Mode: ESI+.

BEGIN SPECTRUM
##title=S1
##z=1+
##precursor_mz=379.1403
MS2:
1. picco 379.1378: 100 "C19H23O8+ precursor"
2. picco 361.1263: 37
3. picco 363.1425: 33
4. picco 257.1169: 28 "C16H17O3+"
5. picco 319.1164: 25
6. picco 215.1070: 24 "C14H15O2+"
7. picco 229.1225: 24 "C15H17O2+"
8. picco 301.1063: 24
9. picco 361.1637: 24
10. picco 317.1375: 23
11. picco 377.1606: 23
12. picco 287.1268: 23
13. picco 259.0968: 23 "C15H15O4+"
14. picco 333.1309: 23
15. picco 315.1220: 23
16. picco 285.1118: 23 "C17H17O4+"
17. picco 345.1320: 23
18. picco 227.1066: 23 "C15H15O2+"
19. picco 271.1326: 21 "C17H19O3+"
20. picco 243.1016: 21 "C15H15O3+"
21. picco 348.1447: 21
22. picco 231.1014: 21 "C14H15O3+"
23. picco 255.1015: 20 "C16H15O3+"
24. picco 203.1068: 20 "C13H15O2+"
25. picco 243.1379: 20 "C16H19O2+"
26. picco 217.0862: 20 "C13H13O3+"
27. picco 303.1208: 19
28. picco 173.0963: 19 "C12H13O+"
29. picco 283.0963: 19 "C17H15O4+"
30. picco 213.0911: 19 "C14H13O2+"
31. picco 273.1116: 19 "C16H17O4+"
32. picco 201.0913: 19 "C13H13O2+"
33. picco 185.0965: 19 "C13H13O+"
34. picco 223.0090: 19
35. picco 299.1274: 18 "C18H19O4+"
36. picco 377.2517: 18
END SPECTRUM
Ion C19H23O8+, likely [M+H]+ of C19H22O8; structure open. Confidence 0.86. RT 319 s.

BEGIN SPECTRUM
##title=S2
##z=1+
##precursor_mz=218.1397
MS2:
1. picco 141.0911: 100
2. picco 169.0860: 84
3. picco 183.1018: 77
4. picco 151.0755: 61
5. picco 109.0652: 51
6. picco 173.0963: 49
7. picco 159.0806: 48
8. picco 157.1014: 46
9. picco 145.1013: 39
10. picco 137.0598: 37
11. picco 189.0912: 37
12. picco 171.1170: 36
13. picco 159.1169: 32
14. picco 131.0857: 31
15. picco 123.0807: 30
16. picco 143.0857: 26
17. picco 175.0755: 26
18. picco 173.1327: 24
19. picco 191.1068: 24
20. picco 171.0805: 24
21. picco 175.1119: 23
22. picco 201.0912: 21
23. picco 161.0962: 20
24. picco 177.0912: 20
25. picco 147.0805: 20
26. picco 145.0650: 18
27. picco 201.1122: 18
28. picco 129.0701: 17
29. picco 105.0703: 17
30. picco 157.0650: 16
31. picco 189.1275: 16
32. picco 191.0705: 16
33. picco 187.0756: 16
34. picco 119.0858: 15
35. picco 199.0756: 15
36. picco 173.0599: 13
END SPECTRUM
Composition C10H20NO4+; not identified further. RT 320 s.

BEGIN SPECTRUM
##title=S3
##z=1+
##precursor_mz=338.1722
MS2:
1. picco 203.1068: 100 "C13H15O2+"
2. picco 175.1120: 85 "C12H15O+"
3. picco 88.0399: 81 "C3H6NO2+"
4. picco 308.1126: 63
5. picco 261.1120: 63 "C15H17O4+"
6. picco 294.1704: 60
7. picco 189.0912: 53 "C12H13O2+"
8. picco 219.1018: 52 "C13H15O3+"
9. picco 305.1380: 51 "C15H19N3O4+•"
10. picco 173.0963: 49 "C12H13O+"
11. picco 191.1068: 46 "C12H15O2+"
12. picco 323.1473: 46 "C15H21N3O5+•"
13. picco 201.0914: 45 "C13H13O2+"
14. picco 307.1155: 43
15. picco 279.1215: 43 "C13H17N3O4+•"
16. picco 321.1307: 43
17. picco 161.0962: 42 "C11H13O+"
18. picco 95.0860: 41 "C7H11+"
19. picco 109.0653: 40 "C7H9O+"
20. picco 233.1172: 40 "C14H17O3+"
21. picco 202.1229: 39 "C13H16NO+"
22. picco 263.0900: 38 "C12H13N3O4+•"
23. picco 275.1276: 38
24. picco 175.0756: 37 "C11H11O2+"
25. picco 205.0864: 35 "C12H13O3+"
26. picco 262.1437: 35 "C15H20NO3+"
27. picco 247.0967: 35 "C14H15O4+"
28. picco 215.1067: 35 "C14H15O2+"
29. picco 322.1297: 34
30. picco 243.1020: 34 "C15H15O3+"
31. picco 203.0705: 33 "C12H11O3+"
32. picco 147.0809: 33 "C10H11O+"
33. picco 159.0806: 33 "C11H11O+"
34. picco 323.1089: 33
35. picco 217.1229: 32 "C14H17O2+"
36. picco 205.1223: 32 "C13H17O2+"
END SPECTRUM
Tentative composition C16H24N3O5+. Confidence 0.57. RT 322 s.

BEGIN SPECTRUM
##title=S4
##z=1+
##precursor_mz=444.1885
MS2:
1. picco 117.0549: 100 "C5H9O3+"
2. picco 59.0499: 13 "C3H7O+"
3. picco 161.0809: 13 "C7H13O4+"
4. picco 409.1503: 5 "C20H25O9+"
5. picco 118.0583: 4
6. picco 442.2236: 4
7. picco 89.0604: 3
8. picco 391.1393: 3
9. picco 303.1221: 3
10. picco 133.0863: 3
11. picco 363.1435: 3
12. picco 331.1170: 2
13. picco 271.0966: 2
14. picco 273.1118: 2
15. picco 349.1269: 2
16. picco 377.1220: 2
17. picco 427.1601: 2
18. picco 287.1274: 2
19. picco 249.1346: 2
20. picco 261.1125: 2
21. picco 189.0915: 2
22. picco 285.1126: 2
23. picco 317.1027: 2
24. picco 257.1176: 2
25. picco 289.1078: 2
26. picco 175.0757: 2
27. picco 259.0970: 2
END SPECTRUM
Ion C20H30NO10+, likely [M+NH4]+ of C20H26O10; structure open. Confidence 0.84. RT 321 s.

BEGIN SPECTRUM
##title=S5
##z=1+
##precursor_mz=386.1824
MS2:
1. picco 351.1429: 100
2. picco 247.0968: 70
3. picco 165.0915: 63 "C10H13O2+"
4. picco 341.1379: 53
5. picco 291.1226: 53 "C16H19O5+"
6. picco 333.1332: 51 "C18H21O6+"
7. picco 369.1541: 51 "C18H25O8+"
8. picco 305.1384: 51 "C17H21O5+"
9. picco 273.1127: 50 "C16H17O4+"
10. picco 261.1120: 50 "C15H17O4+"
11. picco 211.1120: 49 "C15H15O+"
12. picco 231.1014: 48
13. picco 201.0909: 48 "C13H13O2+"
14. picco 177.0914: 47 "C11H13O2+"
15. picco 243.1014: 46 "C15H15O3+"
16. picco 109.0651: 45 "C7H9O+"
17. picco 327.1215: 45
18. picco 323.1466: 45
19. picco 281.1169: 45
20. picco 205.0862: 44 "C12H13O3+"
21. picco 203.1065: 44 "C13H15O2+"
22. picco 239.1067: 44 "C16H15O2+"
23. picco 307.1164: 43
24. picco 175.0753: 43 "C11H11O2+"
25. picco 269.1177: 42 "C17H17O3+"
26. picco 353.1211: 42
27. picco 229.0860: 42
28. picco 213.0913: 42
29. picco 245.1172: 42 "C15H17O3+"
30. picco 219.1017: 41 "C13H15O3+"
31. picco 161.0961: 40 "C11H13O+"
32. picco 215.1067: 40
33. picco 275.0916: 40 "C15H15O5+"
34. picco 233.0813: 40
35. picco 217.1229: 40 "C14H17O2+"
36. picco 289.1072: 39 "C16H17O5+"
END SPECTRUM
Tentative composition C18H28NO8+. Confidence 0.80. RT 319 s.
Ranked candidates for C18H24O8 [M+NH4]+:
  CC1=CC2OC3C(OC(=O)C(C)O)CC(C)(C34CO4)C2(CO)C(O)C1=O, p=0.13
  CC(=O)OC1CC(O)C2OC3C=C(C)C(=O)C(O)C3(CO)C1(C)C21CO1, p=0.13
  something else, p=0.74

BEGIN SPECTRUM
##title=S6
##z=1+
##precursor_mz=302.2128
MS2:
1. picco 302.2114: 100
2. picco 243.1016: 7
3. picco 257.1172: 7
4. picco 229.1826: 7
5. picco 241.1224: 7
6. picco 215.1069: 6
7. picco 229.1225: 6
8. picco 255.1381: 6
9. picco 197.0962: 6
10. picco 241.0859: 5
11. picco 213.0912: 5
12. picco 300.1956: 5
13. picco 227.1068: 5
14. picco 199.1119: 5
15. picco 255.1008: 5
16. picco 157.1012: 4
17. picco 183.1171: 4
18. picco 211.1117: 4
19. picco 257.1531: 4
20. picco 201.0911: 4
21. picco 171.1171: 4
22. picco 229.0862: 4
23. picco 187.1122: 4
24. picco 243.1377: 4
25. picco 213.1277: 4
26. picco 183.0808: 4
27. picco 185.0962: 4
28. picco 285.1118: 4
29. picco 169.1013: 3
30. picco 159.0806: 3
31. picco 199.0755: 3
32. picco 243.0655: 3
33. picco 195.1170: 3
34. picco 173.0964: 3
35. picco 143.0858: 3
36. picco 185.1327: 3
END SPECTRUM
Tentative composition C19H28NO2+. RT 320 s.

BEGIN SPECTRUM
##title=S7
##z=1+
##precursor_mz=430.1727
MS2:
1. picco 395.1339: 100 "C19H23O9+"
2. picco 349.1265: 58
3. picco 377.1579: 56
4. picco 395.1697: 56
5. picco 231.1019: 54 "C14H15O3+"
6. picco 393.1552: 54
7. picco 335.1121: 52 "C17H19O7+"
8. picco 135.0805: 52 "C9H11O+"
9. picco 83.0498: 51 "C5H7O+"
10. picco 245.1174: 50 "C15H17O3+"
11. picco 317.1020: 50 "C17H17O6+"
12. picco 217.0862: 49 "C13H13O3+"
13. picco 377.1241: 49 "C19H21O8+"
14. picco 319.1179: 45 "C17H19O6+"
15. picco 125.0602: 45 "C7H9O2+"
16. picco 273.1124: 45 "C16H17O4+"
17. picco 289.1070: 44 "C16H17O5+"
18. picco 233.1173: 44 "C14H17O3+"
19. picco 229.0862: 44 "C14H13O3+"
20. picco 203.1071: 43 "C13H15O2+"
21. picco 227.1070: 43 "C15H15O2+"
22. picco 229.1227: 43 "C15H17O2+"
23. picco 317.1392: 43 "C18H21O5+"
24. picco 95.0497: 42 "C6H7O+"
25. picco 109.0653: 42 "C7H9O+"
26. picco 201.0916: 42 "C13H13O2+"
27. picco 367.1394: 42 "C18H23O8+"
28. picco 151.0757: 41 "C9H11O2+"
29. picco 159.0806: 41 "C11H11O+"
30. picco 381.1180: 41 "C18H21O9+"
31. picco 175.0756: 41 "C11H11O2+"
32. picco 239.1068: 40 "C16H15O2+"
33. picco 189.0911: 40 "C12H13O2+"
34. picco 281.1172: 40 "C18H17O3+"
35. picco 205.0863: 39 "C12H13O3+"
36. picco 213.0913: 39 "C14H13O2+"
END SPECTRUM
Tentative composition C19H28NO10+. Confidence 0.50. RT 318 s.

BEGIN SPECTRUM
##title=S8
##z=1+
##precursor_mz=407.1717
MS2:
1. picco 407.1719: 100 "C21H27O8+ precursor"
2. picco 389.1563: 41
3. picco 373.1640: 41
4. picco 213.0910: 37 "C14H13O2+"
5. picco 405.1559: 35
6. picco 391.1398: 34 "C20H23O8+"
7. picco 301.1429: 32 "C18H21O4+"
8. picco 405.2438: 32
9. picco 390.1556: 32
10. picco 255.1016: 30 "C16H15O3+"
11. picco 257.1171: 30 "C16H17O3+"
12. picco 269.1176: 30 "C17H17O3+"
13. picco 389.1244: 30
14. picco 329.1019: 28 "C18H17O6+"
15. picco 299.1267: 27
16. picco 241.1222: 27 "C16H17O2+"
17. picco 327.1223: 27 "C19H19O5+"
18. picco 283.1328: 26 "C18H19O3+"
19. picco 301.1066: 26 "C17H17O5+"
20. picco 345.1318: 25
21. picco 185.0961: 25 "C13H13O+"
22. picco 95.0496: 25 "C6H7O+"
23. picco 215.1064: 25 "C14H15O2+"
24. picco 273.1122: 24 "C16H17O4+"
25. picco 343.1544: 24 "C20H23O5+"
26. picco 315.1232: 24 "C18H19O5+"
27. picco 189.0912: 23 "C12H13O2+"
28. picco 329.1392: 23 "C19H21O5+"
29. picco 388.1776: 23
30. picco 285.1124: 23 "C17H17O4+"
31. picco 243.1018: 23 "C15H15O3+"
32. picco 255.1377: 22 "C17H19O2+"
33. picco 109.0653: 22 "C7H9O+"
34. picco 361.1283: 22 "C19H21O7+"
35. picco 163.0755: 22 "C10H11O2+"
36. picco 405.2024: 22
END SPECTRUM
Tentative composition C21H27O8+. Confidence 0.88. RT 316 s.
Ranked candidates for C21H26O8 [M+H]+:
  Ailantinol A, COC(=O)C(C)C1CC(=O)OC2CC3C(C)=CC(=O)C(O)C3(C)C3C(=O)OCC213, p=0.20
  something else, p=0.80

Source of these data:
Listed for the study as a whole: Synechococcus, environmental samples
MS platform: Q Exactive HF-X
Study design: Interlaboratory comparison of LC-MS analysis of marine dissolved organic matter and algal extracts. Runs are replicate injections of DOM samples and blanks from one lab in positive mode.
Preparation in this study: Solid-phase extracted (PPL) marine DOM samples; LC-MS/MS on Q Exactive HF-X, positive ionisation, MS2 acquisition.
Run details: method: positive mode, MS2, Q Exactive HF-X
Dataset: DOM Interlab-LCMS 2021 - lab 18
Keywords: DOM, Interlab LCMS
MassIVE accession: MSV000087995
